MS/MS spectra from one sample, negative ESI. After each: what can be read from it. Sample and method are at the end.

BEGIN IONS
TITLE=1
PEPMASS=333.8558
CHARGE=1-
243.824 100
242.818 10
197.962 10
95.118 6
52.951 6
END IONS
Likely inorganic or metal-containing ion. This scan alone may not settle the call. Confidence 0.78. Retention time: 32.1 min. CE 21.5.

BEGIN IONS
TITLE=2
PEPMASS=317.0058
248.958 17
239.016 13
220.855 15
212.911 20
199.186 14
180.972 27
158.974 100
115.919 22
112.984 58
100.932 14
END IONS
Likely inorganic or metal-containing ion. Confidence 0.80. Retention time: 32.2 min. CE 21.5.

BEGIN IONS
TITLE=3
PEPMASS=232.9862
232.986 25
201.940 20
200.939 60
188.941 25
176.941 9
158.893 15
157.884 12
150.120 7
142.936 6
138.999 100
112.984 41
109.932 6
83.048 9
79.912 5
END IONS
Likely inorganic or metal-containing ion. Confidence 0.80. The spectrum may be mixed. Retention time: 32.2 min. CE 21.5.

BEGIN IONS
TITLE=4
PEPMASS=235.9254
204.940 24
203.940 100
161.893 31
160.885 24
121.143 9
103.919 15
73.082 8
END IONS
Likely inorganic or metal-containing ion. Confidence 0.80. Retention time: 32.3 min. CE 21.5.

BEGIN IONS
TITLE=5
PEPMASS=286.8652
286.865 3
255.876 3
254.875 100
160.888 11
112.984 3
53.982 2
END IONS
Likely inorganic or metal-containing ion. This scan alone may not settle the call. Confidence 0.78. Retention time: 32.2 min. CE 21.5.

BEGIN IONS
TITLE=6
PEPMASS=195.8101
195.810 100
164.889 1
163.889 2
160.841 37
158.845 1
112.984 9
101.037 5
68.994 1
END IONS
Likely inorganic or metal-containing ion. Confidence 0.80. Retention time: 32.2 min. CE 21.5.

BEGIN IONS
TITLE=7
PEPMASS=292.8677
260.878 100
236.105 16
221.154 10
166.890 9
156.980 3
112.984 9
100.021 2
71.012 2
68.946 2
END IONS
Likely inorganic or metal-containing ion. Confidence 0.80. Retention time: 32.2 min. CE 21.5.

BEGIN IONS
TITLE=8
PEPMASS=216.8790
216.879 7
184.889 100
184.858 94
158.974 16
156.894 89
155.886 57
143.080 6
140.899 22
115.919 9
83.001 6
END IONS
Likely inorganic or metal-containing ion. Confidence 0.80. Retention time: 32.2 min. CE 21.5.

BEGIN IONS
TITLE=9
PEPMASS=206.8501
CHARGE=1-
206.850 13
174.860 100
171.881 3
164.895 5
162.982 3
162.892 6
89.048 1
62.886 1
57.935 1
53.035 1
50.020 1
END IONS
Likely inorganic or metal-containing ion. Confidence 0.80. Retention time: 32.2 min. CE 21.5.

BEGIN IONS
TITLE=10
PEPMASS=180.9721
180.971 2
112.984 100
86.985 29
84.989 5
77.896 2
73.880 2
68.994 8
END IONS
Likely inorganic or metal-containing ion. Confidence 0.80. Retention time: 32.2 min. CE 21.5.

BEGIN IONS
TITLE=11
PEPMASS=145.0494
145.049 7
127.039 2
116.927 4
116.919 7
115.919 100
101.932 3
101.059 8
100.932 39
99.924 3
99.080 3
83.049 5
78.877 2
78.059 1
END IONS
Likely inorganic or metal-containing ion. Confidence 0.80. The spectrum may be mixed. Retention time: 32.2 min. CE 21.5.

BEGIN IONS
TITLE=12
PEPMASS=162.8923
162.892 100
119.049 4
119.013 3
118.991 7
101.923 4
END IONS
Likely inorganic or metal-containing ion. This scan alone may not settle the call. Confidence 0.78. The spectrum may be mixed. Retention time: 32.2 min. CE 21.5.

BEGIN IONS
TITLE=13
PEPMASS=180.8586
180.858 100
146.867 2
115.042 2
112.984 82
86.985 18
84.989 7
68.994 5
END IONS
Likely inorganic or metal-containing ion. Confidence 0.80. The spectrum may be mixed. Retention time: 32.2 min. CE 21.5.

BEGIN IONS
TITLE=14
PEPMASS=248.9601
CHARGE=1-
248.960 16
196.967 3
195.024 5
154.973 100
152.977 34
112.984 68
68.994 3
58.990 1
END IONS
Likely inorganic or metal-containing ion. Confidence 0.80. Retention time: 32.2 min. CE 21.5.

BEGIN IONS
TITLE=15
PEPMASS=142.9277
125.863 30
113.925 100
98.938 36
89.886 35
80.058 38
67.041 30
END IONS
Likely inorganic or metal-containing ion. Confidence 0.65. Retention time: 32.2 min. CE 21.5.

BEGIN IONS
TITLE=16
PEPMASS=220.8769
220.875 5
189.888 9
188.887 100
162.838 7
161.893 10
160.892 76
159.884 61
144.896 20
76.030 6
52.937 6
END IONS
Likely inorganic or metal-containing ion. Confidence 0.80. Retention time: 32.2 min. CE 21.5.

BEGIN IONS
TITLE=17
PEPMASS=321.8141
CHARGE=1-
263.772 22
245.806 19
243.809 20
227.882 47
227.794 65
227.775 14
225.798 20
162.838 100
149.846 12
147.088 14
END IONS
Likely inorganic or metal-containing ion. Confidence 0.80. Retention time: 32.3 min. CE 21.5.

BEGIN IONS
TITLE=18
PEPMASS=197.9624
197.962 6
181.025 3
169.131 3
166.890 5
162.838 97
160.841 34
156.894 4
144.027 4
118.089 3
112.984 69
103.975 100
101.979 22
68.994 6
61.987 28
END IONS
Likely inorganic or metal-containing ion. Confidence 0.80. The spectrum may be mixed. Retention time: 32.2 min. CE 21.5.

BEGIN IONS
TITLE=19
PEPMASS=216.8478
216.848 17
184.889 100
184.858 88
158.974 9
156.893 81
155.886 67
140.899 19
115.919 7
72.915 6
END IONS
Likely inorganic or metal-containing ion. Confidence 0.80. The spectrum may be mixed. Retention time: 32.1 min. CE 21.5.

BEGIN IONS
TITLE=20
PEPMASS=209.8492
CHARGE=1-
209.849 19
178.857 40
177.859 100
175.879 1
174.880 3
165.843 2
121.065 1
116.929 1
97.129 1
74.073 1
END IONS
Likely inorganic or metal-containing ion. Confidence 0.80. Retention time: 32.2 min. CE 21.5.

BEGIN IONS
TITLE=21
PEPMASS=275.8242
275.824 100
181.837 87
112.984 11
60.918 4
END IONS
Likely inorganic or metal-containing ion. This scan alone may not settle the call. Confidence 0.78. Retention time: 32.2 min. CE 21.5.

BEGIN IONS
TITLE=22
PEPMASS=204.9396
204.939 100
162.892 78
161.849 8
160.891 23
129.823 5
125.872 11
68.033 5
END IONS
Likely inorganic or metal-containing ion. Confidence 0.80. Retention time: 32.3 min. CE 21.5.

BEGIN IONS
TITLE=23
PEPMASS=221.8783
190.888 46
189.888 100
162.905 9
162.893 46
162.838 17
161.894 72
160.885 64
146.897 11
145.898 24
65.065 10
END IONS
Likely inorganic or metal-containing ion. Confidence 0.80. Retention time: 32.2 min. CE 21.5.

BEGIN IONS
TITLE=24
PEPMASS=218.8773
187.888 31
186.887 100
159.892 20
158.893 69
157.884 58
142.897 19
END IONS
Likely inorganic or metal-containing ion. Confidence 0.80. Retention time: 32.2 min. CE 21.5.

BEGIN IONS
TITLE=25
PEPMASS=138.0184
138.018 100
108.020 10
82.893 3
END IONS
Likely inorganic or metal-containing ion. This scan alone may not settle the call. Confidence 0.78. Retention time: 32.2 min. CE 21.5.

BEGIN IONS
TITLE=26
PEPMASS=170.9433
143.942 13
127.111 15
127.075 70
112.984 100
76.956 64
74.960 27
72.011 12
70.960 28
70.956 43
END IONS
Likely inorganic or metal-containing ion. Confidence 0.80. The spectrum may be mixed. Retention time: 32.2 min. CE 21.5.

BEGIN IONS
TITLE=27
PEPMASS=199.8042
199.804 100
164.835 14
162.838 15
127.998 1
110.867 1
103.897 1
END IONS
Likely inorganic or metal-containing ion. This scan alone may not settle the call. Confidence 0.78. Retention time: 32.2 min. CE 21.5.

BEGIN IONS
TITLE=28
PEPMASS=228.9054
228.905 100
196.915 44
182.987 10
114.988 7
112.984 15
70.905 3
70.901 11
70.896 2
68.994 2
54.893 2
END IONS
Likely inorganic or metal-containing ion. Confidence 0.80. Retention time: 32.2 min. CE 21.5.

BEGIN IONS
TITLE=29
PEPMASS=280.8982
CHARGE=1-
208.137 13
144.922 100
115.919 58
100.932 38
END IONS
Likely inorganic or metal-containing ion. Confidence 0.80. Retention time: 32.2 min. CE 21.5.

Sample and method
Organism or sample type: Solanum lycopersicum
Mass spectrometer: Thermo Q Exactive Plus Orbitrap
Sample: material: roots; treatment: control (no waterlogging); extract: isopropanol/chloroform/methanol lipid extraction; method: C30 reversed phase, negative mode; strain: Moneymaker; chromatography: Reversed phase; Thermo Accucore C30 (150 x 2.1mm,2.6um)
Dataset: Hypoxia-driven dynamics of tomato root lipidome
